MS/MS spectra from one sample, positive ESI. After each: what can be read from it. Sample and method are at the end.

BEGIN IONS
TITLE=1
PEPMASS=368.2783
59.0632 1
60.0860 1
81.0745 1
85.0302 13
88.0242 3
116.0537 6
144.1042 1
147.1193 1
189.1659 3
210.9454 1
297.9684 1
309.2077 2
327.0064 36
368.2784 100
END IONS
Ion formula C21H38NO4+; adduct and structure open. RT 0.7 min.

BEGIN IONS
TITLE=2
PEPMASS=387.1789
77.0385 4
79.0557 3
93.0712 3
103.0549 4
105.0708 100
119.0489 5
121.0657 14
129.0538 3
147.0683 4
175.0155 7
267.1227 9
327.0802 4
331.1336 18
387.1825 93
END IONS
Ion C22H27O6+, likely [M+H]+ of C22H26O6; structure open. RT 0.7 min.
Peaks:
- 387.1825 C22H27O6+ precursor
- 267.1227 C14H19O5+
- 121.0657 C8H9O+
- 119.0489 C8H7O+
- 105.0708 C8H9+
Ranked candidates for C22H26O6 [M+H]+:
- Cc1ccc(C2OC3COC(c4ccc(C)cc4)OC3C(C(O)CO)O2)cc1, p=0.51
- Cc1ccc(C2OCC(C(O)C(O)C3COC(c4ccc(C)cc4)O3)O2)cc1, p=0.05
- other, p=0.44

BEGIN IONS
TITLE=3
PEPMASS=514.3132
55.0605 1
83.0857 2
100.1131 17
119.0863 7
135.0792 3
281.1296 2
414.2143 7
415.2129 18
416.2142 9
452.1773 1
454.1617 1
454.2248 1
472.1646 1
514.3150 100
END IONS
By mass alone: 119.0863 C9H11+, 100.1131 C6H14N+, 83.0857 C6H11+. RT 0.7 min.

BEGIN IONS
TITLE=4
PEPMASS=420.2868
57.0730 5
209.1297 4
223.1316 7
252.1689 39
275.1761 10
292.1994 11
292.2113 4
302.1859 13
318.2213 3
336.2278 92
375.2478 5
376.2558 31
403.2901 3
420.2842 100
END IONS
Ion formula probably C23H38N3O4+. A better scan would help confirm this. RT 0.7 min.
Peaks:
- 420.2842 C23H38N3O4+ precursor
- 336.2278 C18H30N3O3+ (loss of C5H8O)
- 302.1859 C17H24N3O2+
- 275.1761 C16H23N2O2+

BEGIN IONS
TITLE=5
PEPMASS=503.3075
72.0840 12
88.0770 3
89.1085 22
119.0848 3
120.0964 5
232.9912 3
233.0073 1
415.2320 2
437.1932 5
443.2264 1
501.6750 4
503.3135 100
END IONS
By mass alone: 89.1085 C4H13N2+, 88.0770 C4H10NO+. RT 0.7 min.

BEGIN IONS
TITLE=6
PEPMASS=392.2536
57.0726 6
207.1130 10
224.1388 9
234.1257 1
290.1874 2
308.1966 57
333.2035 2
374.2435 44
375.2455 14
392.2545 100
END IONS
Ion C21H34N3O4+, likely [M+H]+ of C21H33N3O4; structure open. RT 0.8 min.
Peaks:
- 392.2545 C21H34N3O4+ precursor
- 374.2435 C21H32N3O3+ (loss of H2O)
- 308.1966 C16H26N3O3+ (loss of C5H8O)
- 290.1874 C16H24N3O2+
- 224.1388 C11H18N3O2+
- 207.1130 C11H15N2O2+
Ranked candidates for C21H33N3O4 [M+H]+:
- CC(C)(C)C(=O)Nc1cc(NC(=O)C(C)(C)C)c(O)c(NC(=O)C(C)(C)C)c1 (in silico), p=0.19
- other, p=0.81

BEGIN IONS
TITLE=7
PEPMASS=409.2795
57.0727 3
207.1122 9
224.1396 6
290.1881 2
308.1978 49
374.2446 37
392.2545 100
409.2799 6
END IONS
Ion formula probably C21H37N4O4+. RT 0.8 min.
Peaks:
- 409.2799 C21H37N4O4+ precursor
- 392.2545 C21H34N3O4+ (loss of NH3)
- 374.2446 C21H32N3O3+ (loss of H2O + NH3)
- 308.1978 C16H26N3O3+
- 224.1396 C11H18N3O2+
- 207.1122 C11H15N2O2+
Ranked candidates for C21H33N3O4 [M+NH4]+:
- CC(C)(C)C(=O)Nc1cc(NC(=O)C(C)(C)C)c(O)c(NC(=O)C(C)(C)C)c1 (in silico), p=0.17
- other, p=0.83

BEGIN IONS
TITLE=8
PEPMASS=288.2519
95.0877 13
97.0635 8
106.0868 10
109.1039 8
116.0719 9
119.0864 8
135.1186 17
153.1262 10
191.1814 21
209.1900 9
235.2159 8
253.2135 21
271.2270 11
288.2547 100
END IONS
Ion formula C16H34NO3+; adduct and structure open. A better scan would help confirm this. RT 0.9 min.

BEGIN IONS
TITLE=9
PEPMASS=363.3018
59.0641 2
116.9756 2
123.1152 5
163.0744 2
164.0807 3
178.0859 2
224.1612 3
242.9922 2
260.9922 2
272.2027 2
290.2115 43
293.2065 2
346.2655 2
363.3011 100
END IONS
Ion formula probably C22H39N2O2+. A better scan would help confirm this. RT 0.9 min.
Peaks:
- 363.3011 C22H39N2O2+ precursor
- 290.2115 C18H28NO2+ (loss of C4H11N)
- 178.0859 C10H12NO2+

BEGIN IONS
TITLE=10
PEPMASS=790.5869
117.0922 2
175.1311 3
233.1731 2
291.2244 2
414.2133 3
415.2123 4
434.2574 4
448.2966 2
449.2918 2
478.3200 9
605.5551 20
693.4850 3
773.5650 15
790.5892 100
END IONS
Ion formula probably C39H84NO14+. RT 0.9 min.

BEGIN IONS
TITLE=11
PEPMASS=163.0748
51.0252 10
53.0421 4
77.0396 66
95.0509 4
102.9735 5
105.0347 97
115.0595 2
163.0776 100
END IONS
Tentative formulas, best first: C10H11O2+ (60% of fragment height). If C10H11O2+: assigned ions: 105.0347 C7H5O+, 77.0396 C6H5+. RT 0.9 min.

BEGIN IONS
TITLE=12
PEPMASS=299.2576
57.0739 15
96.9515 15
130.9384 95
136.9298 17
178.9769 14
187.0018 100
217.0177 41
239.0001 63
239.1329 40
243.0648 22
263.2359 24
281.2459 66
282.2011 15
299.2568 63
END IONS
Ion formula probably C18H35O3+. Much of the strong signal is not assigned to this ion. RT 1.0 min.

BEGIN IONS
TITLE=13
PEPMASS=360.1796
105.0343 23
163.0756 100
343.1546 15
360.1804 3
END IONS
[M+NH4]+ of C20H22O5; a weak lead is Di(propylene glycol) dibenzoate, CC(COCC(C)OC(=O)c1ccccc1)OC(=O)c1ccccc1 or something close to it. RT 1.0 min.
Peaks:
- 360.1804 C20H26NO5+ precursor
- 343.1546 C20H23O5+ (loss of NH3)
- 163.0756 C10H11O2+
- 105.0343 C7H5O+
Ranked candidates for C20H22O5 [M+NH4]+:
- Di(propylene glycol) dibenzoate, CC(COCC(C)OC(=O)c1ccccc1)OC(=O)c1ccccc1, p=0.40
- 3-(3-benzoyloxypropoxy)propyl benzoate, O=C(OCCCOCCCOC(=O)c1ccccc1)c1ccccc1, p=0.08
- 2-(2-benzoyloxypropoxy)propyl benzoate, CC(COC(=O)c1ccccc1)OCC(C)OC(=O)c1ccccc1, p=0.04
- 2-(1-benzoyloxypropan-2-yloxy)propyl benzoate, CC(COC(=O)c1ccccc1)OC(C)COC(=O)c1ccccc1, p=0.03
- other, p=0.45

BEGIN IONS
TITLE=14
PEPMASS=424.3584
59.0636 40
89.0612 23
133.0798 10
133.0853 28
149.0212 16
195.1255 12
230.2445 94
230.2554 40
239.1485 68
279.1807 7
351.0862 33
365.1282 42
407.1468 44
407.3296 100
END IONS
Ion formula C22H50NO6+; adduct and structure open. A better scan would help confirm this. RT 1.0 min.

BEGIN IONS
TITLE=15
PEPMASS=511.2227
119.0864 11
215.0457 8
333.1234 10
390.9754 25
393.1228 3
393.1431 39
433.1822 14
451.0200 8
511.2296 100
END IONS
Losses from the precursor: C6H6 to 433.1822. By mass alone: 119.0864 C9H11+. RT 1.0 min.

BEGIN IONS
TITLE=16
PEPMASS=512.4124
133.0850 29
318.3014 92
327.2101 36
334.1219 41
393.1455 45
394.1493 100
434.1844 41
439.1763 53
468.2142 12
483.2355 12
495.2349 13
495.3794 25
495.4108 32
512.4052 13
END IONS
Ion formula C26H58NO8+; adduct and structure open. A better scan would help confirm this. RT 1.0 min.

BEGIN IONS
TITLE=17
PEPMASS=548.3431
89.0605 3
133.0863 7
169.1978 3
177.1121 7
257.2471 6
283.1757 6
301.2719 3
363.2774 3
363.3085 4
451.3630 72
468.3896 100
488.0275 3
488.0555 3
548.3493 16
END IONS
Ion formula probably C24H54NO10S+. RT 1.1 min.

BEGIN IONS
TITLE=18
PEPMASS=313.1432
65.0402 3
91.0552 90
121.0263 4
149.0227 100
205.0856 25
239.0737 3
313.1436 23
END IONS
[M+H]+ of C19H20O4; probably Benzyl butyl phthalate, CCCCOC(=O)c1ccccc1C(=O)OCc1ccccc1 or a near isomer. RT 1.1 min.
Peaks:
- 313.1436 C19H21O4+ precursor
- 205.0856 C12H13O3+
- 149.0227 C8H5O3+
- 91.0552 C7H7+
Ranked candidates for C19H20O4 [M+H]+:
- Benzyl butyl phthalate, CCCCOC(=O)c1ccccc1C(=O)OCc1ccccc1, p=0.45
- other, p=0.55

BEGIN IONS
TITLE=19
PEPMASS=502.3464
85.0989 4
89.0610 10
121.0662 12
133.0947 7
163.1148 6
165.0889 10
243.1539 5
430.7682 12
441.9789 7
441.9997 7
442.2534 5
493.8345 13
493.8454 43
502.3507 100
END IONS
By mass alone: 121.0662 C8H9O+, 89.0610 C4H9O2+. Often a marker: 89.0610 (polyethylene glycol unit); isomers are possible. RT 1.1 min.

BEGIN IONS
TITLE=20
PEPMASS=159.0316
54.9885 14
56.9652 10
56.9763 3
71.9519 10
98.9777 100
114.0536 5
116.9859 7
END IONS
Likely inorganic or metal-containing ion. RT 1.1 min.

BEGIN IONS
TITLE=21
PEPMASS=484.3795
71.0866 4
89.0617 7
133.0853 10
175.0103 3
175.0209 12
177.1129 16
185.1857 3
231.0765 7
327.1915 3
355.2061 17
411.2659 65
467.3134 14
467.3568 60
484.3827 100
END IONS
Ion formula probably C24H54NO8+. RT 1.2 min.

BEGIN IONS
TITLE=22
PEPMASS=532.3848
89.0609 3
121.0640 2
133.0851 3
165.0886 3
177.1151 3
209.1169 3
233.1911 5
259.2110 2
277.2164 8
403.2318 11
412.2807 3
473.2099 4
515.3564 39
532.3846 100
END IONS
[M+NH4]+ of C28H50O8; best candidate, uncertain: CC(C)(C)CC(C)(C)c1ccc(OCCOCCOCCOCCOCCOCCOCCO)cc1. RT 1.2 min.
Peaks:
- 532.3846 C28H54NO8+ precursor
- 515.3564 C28H51O8+ (loss of NH3)
- 403.2318 C20H35O8+
- 277.2164 C18H29O2+
- 233.1911 C16H25O+
- 209.1169 C12H17O3+
- 121.0640 C8H9O+
Ranked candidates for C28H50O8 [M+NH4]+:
- CC(C)(C)CC(C)(C)c1ccc(OCCOCCOCCOCCOCCOCCOCCO)cc1, p=0.66
- CCCCCC(C)(C)c1ccc(OCCOCCOCCOCCOCCOCCOCCO)cc1, p=0.05
- CCCCCCCCc1ccc(OCCOCCOCCOCCOCCOCCOCCO)cc1, p=0.04
- other, p=0.25

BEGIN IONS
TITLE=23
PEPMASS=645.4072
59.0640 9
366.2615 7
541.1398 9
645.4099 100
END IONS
Ion formula C36H57N2O8+; adduct and structure open. This ion alone may not settle the call. RT 1.2 min.

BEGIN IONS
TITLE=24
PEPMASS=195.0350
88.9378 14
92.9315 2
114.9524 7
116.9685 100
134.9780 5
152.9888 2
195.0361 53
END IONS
Likely inorganic or metal-containing ion. RT 1.2 min.

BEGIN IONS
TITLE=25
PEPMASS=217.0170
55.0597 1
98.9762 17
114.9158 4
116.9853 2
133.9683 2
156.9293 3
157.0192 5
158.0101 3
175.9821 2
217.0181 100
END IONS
Likely metal adduct ion. RT 1.2 min.

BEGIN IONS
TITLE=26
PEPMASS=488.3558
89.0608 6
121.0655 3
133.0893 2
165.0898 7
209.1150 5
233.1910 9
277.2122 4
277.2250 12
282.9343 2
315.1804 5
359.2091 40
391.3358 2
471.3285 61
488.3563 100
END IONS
Ion formula C26H50NO7+; adduct and structure open. RT 1.2 min.

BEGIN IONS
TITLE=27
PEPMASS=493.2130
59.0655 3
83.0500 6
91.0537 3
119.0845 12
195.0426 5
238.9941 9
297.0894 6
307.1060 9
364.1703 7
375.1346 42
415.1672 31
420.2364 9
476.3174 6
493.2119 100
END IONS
Losses from the precursor: C6H6 to 415.1672. By mass alone: 83.0500 C5H7O+. RT 1.2 min.

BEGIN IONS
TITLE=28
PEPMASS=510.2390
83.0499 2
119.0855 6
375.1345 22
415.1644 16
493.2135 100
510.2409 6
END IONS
Losses from the precursor: NH3 to 493.2135. By mass alone: 119.0855 C9H11+. Tentative formulas, best first: C28H36N3O4S+ (100% of fragment height); C31H32N3O4+ (100% of fragment height). RT 1.2 min.

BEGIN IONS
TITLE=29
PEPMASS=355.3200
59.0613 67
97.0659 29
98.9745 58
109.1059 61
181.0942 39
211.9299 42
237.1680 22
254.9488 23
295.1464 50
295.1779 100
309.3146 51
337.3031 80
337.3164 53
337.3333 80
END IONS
Ion formula probably C22H43O3+. This ion alone may not settle the call. RT 1.3 min.

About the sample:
Organism: Mus musculus
This injection: material: Sciatic Nerve; genotype: db/db diabetic; method: positive ion mode; health: diabetic
Project: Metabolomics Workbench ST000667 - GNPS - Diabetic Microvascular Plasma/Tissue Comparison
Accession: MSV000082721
